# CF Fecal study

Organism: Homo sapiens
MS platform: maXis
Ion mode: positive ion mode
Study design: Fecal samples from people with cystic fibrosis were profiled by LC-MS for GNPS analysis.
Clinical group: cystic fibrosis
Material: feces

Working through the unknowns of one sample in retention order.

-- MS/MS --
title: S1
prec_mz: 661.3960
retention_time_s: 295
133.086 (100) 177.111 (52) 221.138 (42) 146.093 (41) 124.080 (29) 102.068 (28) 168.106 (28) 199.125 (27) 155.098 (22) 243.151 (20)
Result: Formula: undetermined. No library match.

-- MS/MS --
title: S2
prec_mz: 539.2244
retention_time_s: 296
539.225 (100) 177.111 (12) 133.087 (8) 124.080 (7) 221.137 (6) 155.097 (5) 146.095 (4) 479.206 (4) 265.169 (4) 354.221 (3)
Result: Likely formula C28H36O9 ([M+Na]+, ion C28H36NaO9+). Another ion of the same compound would help confirm this. (p = 0.90).
Peaks:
539.225 = precursor
221.137 = C10H21O5+
177.111 = C8H17O4+
133.087 = C6H13O3+

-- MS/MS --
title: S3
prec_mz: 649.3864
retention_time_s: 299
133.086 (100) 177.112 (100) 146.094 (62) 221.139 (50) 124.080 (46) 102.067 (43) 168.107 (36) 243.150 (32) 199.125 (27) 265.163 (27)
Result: Formula: undetermined. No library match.

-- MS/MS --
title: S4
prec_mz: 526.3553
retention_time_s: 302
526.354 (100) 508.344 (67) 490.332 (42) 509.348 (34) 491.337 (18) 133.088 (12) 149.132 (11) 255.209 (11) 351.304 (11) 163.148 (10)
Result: Likely formula C29H51NO5S ([M+H]+, ion C29H52NO5S+). Likely class: Steroids and steroid derivatives. (p = 0.82).
Peaks:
526.354 = precursor
508.344 = C29H50NO4S+ (H2O lost)
490.332 = C29H48NO3S+ (2 H2O lost)
351.304 = C26H39+ (C3H13NO5S lost)
255.209 = C19H27+
163.148 = C12H19+
149.132 = C11H17+

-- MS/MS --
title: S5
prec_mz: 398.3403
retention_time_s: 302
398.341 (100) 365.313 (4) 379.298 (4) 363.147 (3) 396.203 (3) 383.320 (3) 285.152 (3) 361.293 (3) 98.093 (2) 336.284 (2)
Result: Ion formula C27H44NO+; adduct and structure open. A better scan would help confirm this.

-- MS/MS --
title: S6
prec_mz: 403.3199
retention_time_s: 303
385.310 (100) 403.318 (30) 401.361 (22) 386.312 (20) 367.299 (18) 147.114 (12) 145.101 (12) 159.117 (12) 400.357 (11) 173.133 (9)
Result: Tentatively CC(CCC(O)CCO)C1CCC2C3C(O)CC4CC(O)CCC4(C)C3CC(O)C12C or a related isomer (C26H46O5, [M+H-2H2O]+). Likely class: Steroids and steroid derivatives. (p = 0.65).
Peaks:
403.318 = precursor
385.310 = C26H41O2+ (H2O lost)
367.299 = C26H39O+ (2 H2O lost)
173.133 = C13H17+
159.117 = C12H15+
145.101 = C11H13+

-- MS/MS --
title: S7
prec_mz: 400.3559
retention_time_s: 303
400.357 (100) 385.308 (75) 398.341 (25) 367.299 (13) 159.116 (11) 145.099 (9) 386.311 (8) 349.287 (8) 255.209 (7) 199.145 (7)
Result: Fragments with one fitting formula: 159.116 C12H15+. Formula: undetermined. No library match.

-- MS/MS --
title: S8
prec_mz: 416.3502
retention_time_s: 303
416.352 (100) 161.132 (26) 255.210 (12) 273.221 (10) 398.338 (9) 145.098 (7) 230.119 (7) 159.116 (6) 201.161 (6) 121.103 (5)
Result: Tentative composition C27H46NO2+.

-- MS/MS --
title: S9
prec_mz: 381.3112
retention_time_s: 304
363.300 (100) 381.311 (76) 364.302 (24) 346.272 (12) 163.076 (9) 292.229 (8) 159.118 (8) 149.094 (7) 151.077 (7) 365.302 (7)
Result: Tentative composition C22H41N2O3+. A better scan would help confirm this. (p = 0.84).
Peaks:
381.311 = precursor
363.300 = C22H39N2O2+ (H2O lost)
346.272 = C22H36NO2+ (H2O + NH3 lost)
163.076 = C10H11O2+
159.118 = C12H15+

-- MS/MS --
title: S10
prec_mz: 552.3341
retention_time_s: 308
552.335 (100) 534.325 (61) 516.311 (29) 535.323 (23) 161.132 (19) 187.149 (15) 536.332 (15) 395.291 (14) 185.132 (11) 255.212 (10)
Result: Tentative composition C30H50NO6S+. A better scan would help confirm this. (p = 0.76).
Peaks:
552.335 = precursor
534.325 = C30H48NO5S+ (H2O lost)
516.311 = C30H46NO4S+ (2 H2O lost)
255.212 = C19H27+
187.149 = C14H19+
185.132 = C14H17+
161.132 = C12H17+

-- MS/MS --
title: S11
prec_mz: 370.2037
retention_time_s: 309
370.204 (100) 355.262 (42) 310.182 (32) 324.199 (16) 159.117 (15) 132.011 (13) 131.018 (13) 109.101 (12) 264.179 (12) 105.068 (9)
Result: Ion formula C19H32NO4S+; adduct and structure open. A better scan would help confirm this.

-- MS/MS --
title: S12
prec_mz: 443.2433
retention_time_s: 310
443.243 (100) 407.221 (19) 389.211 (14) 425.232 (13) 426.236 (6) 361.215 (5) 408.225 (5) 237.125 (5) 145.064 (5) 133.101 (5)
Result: Likely formula C26H34O6 ([M+H]+, ion C26H35O6+). (p = 0.82).
Peaks:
443.243 = precursor
425.232 = C26H33O5+ (H2O lost)
407.221 = C26H31O4+ (2 H2O lost)
389.211 = C26H29O3+ (3 H2O lost)
361.215 = C25H29O2+ (CH6O4 lost)
145.064 = C10H9O+
133.101 = C10H13+

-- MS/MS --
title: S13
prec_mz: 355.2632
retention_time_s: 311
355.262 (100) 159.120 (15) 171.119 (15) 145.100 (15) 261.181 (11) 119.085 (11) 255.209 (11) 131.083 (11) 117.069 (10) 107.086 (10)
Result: Ion formula C24H35O2+; adduct and structure open.

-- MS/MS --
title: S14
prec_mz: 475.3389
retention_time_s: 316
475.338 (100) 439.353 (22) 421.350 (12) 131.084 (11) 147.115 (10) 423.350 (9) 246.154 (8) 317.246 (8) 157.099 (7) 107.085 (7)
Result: Fragments with one fitting formula: 107.085 C8H11+. Formula: undetermined. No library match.

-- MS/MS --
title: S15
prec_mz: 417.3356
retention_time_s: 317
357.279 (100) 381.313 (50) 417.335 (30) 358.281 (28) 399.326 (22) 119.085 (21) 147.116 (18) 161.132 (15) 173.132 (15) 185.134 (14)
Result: Ion formula C27H45O3+; adduct and structure open. Likely class: Steroids and steroid derivatives. A better scan would help confirm this. (p = 0.97).
Peaks:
417.335 = precursor
399.326 = C27H43O2+ (H2O lost)
381.313 = C27H41O+ (2 H2O lost)
357.279 = C24H37O2+ (C3H8O lost)
173.132 = C13H17+
161.132 = C12H17+
119.085 = C9H11+

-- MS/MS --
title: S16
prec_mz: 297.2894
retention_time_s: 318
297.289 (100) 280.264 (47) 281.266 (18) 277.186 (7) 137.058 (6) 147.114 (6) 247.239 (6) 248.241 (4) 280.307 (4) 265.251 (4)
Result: A weak lead: FA 15:1 amide of 1,3-diaminopropane, C18H36N2O, [M+H]+. (p = 0.72).
Peaks:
297.289 = precursor
280.264 = C18H34NO+ (NH3 lost)

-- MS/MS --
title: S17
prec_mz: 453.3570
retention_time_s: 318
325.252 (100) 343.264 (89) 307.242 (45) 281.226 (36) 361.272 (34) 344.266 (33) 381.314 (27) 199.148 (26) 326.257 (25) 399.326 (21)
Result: Tentative composition C27H49O5+. Some main peaks are unassigned, so the spectrum may be mixed.

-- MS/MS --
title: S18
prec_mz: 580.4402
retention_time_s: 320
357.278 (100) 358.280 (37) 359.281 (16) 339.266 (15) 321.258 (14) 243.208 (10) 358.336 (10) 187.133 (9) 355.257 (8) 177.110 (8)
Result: Formula: undetermined. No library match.

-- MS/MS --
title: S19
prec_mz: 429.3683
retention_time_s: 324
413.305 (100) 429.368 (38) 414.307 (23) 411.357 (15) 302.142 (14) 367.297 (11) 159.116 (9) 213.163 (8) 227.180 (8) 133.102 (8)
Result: Tentative composition C24H49N2O4+. A better scan would help confirm this. Some main peaks are unassigned, so the spectrum may be mixed.

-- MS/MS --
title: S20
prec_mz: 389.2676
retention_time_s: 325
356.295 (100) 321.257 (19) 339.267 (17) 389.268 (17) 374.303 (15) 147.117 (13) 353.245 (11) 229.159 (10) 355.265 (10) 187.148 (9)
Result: Tentative composition C24H37O4+. Some main peaks are unassigned, so the spectrum may be mixed.

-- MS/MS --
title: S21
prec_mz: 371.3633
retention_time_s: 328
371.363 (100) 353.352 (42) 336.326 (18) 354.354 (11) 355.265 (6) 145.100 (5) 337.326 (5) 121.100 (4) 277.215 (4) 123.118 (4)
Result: Tentative composition C22H47N2O2+. (p = 0.88).
Peaks:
371.363 = precursor
353.352 = C22H45N2O+ (H2O lost)
336.326 = C22H42NO+ (H2O + NH3 lost)

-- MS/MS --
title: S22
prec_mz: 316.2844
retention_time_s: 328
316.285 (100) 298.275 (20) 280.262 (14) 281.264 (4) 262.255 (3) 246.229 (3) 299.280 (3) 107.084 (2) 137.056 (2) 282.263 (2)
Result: Likely formula C18H37NO3 ([M+H]+, ion C18H38NO3+). (p = 0.71).
Possible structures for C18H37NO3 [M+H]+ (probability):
Prosopine, CC(O)CCCCCCCCCCC1CCC(O)C(CO)N1 (0.29)
none of these (0.71)
Peaks:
316.285 = precursor
298.275 = C18H36NO2+ (H2O lost)
280.262 = C18H34NO+ (2 H2O lost)

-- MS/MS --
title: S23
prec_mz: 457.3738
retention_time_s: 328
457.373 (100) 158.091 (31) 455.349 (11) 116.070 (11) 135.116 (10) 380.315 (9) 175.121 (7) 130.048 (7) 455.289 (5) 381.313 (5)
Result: Tentative composition C24H49N4O4+. A better scan would help confirm this. (p = 0.90).
Peaks:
457.373 = precursor
381.313 = C22H41N2O3+ (C2H8N2O lost)
380.315 = C23H42NO3+ (CH7N3O lost)
135.116 = C10H15+
116.070 = C5H10NO2+

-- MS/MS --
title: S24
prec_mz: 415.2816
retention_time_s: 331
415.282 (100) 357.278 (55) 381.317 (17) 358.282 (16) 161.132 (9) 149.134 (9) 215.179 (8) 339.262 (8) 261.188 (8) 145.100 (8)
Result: [M+Na]+ of C24H40O4; probably ChenoDeoxyCholic acid, CC(CCC(=O)O)C1CCC2C3C(O)CC4CC(O)CCC4(C)C3CCC12C or a near isomer. Likely class: Steroids and steroid derivatives. (p = 0.87).
Possible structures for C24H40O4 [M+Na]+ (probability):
Deoxycholic acid, CC(CCC(=O)O)C1CCC2C3CCC4CC(O)CCC4(C)C3CC(O)C12C (0.30)
ChenoDeoxyCholic acid, CC(CCC(=O)O)C1CCC2C3C(O)CC4CC(O)CCC4(C)C3CCC12C (0.08)
CC(CCC(=O)O)C1CCC2C3CCC4CC(O)CCC4(C)C3C(O)CC12C (0.05)
CC(CCC(=O)O)C1CC(O)C2C3CCC4CC(O)CCC4(C)C3CCC12C (0.03)
none of these (0.54)
Peaks:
415.282 = precursor
357.278 = C24H37O2+ (H3NaO2 lost)
215.179 = C16H23+
161.132 = C12H17+
145.100 = C11H13+

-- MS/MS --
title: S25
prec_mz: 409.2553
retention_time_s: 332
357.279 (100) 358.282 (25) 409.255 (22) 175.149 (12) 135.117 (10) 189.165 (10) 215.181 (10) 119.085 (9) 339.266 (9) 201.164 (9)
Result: Fragments with one fitting formula: 135.117 C10H15+, 119.085 C9H11+. Formula: undetermined. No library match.

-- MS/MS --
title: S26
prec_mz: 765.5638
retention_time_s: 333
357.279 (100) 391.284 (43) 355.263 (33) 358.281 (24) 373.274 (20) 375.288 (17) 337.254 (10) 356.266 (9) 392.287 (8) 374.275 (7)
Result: Tentative composition C48H77O7+. (p = 0.76).
Peaks:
391.284 = C24H39O4+
375.288 = C24H39O3+
373.274 = C24H37O3+
357.279 = C24H37O2+
355.263 = C24H35O2+
337.254 = C24H33O+

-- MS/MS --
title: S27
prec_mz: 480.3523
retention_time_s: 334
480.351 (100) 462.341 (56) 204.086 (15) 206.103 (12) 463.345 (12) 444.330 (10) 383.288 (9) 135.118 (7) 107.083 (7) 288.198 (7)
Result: Tentative composition C24H50NO8+. A better scan would help confirm this. (p = 0.80).
Peaks:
480.351 = precursor
462.341 = C24H48NO7+ (H2O lost)
444.330 = C24H46NO6+ (2 H2O lost)
206.103 = C8H16NO5+
204.086 = C8H14NO5+
135.118 = C10H15+

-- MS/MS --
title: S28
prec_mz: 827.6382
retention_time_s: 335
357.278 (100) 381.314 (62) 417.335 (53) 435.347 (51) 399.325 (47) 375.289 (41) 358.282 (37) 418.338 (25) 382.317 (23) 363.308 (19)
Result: Formula: undetermined. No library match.

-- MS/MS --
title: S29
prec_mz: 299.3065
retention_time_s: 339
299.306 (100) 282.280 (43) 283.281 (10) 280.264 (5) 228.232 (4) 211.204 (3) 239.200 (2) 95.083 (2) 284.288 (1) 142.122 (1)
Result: Likely formula C18H38N2O ([M+H]+, ion C18H39N2O+). A better scan would help confirm this. (p = 0.92).
Peaks:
299.306 = precursor
282.280 = C18H36NO+ (NH3 lost)
228.232 = C14H30NO+ (C4H9N lost)

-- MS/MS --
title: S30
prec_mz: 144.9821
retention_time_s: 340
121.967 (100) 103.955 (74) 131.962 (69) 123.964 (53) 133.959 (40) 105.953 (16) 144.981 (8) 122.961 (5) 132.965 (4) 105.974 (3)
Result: Reads as inorganic or metal-containing ion. (p = 0.80)

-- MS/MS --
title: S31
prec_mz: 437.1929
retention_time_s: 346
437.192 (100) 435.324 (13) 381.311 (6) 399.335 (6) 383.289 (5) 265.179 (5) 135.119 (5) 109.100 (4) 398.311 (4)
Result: Tentative composition C24H30NaO6+. A better scan would help confirm this.

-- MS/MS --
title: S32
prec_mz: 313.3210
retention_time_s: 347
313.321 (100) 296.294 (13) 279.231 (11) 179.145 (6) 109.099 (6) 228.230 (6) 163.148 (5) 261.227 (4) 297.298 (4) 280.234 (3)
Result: Likely formula C19H40N2O ([M+H]+, ion C19H41N2O+).

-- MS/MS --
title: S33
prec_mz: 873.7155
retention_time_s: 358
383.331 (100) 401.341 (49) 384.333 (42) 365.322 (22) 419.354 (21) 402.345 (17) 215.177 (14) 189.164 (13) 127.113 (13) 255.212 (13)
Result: Tentative composition C54H97O8+. Likely class: Steroids and steroid derivatives. (p = 0.77).
Possible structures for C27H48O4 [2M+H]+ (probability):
CC(CCC(O)C(C)(C)O)C1CCC2C3C(O)CC4CC(O)CCC4(C)C3CCC12C (0.16)
CC(CO)CCCC(C)(O)C1CCC2C3CC(O)C4CC(O)CCC4(C)C3CCC21C (0.09)
CC(CCC(O)C(C)(C)O)C1CCC2C3CC(O)C4CC(O)CCC4(C)C3CCC12C (in silico) (0.08)
none of these (0.67)
Peaks:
419.354 = C27H47O3+
401.341 = C27H45O2+
383.331 = C27H43O+
365.322 = C27H41+
255.212 = C19H27+
189.164 = C14H21+

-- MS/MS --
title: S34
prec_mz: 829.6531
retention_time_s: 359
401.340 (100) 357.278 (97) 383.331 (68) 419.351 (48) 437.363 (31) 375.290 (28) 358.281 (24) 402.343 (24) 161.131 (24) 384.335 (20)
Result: Formula: undetermined. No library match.
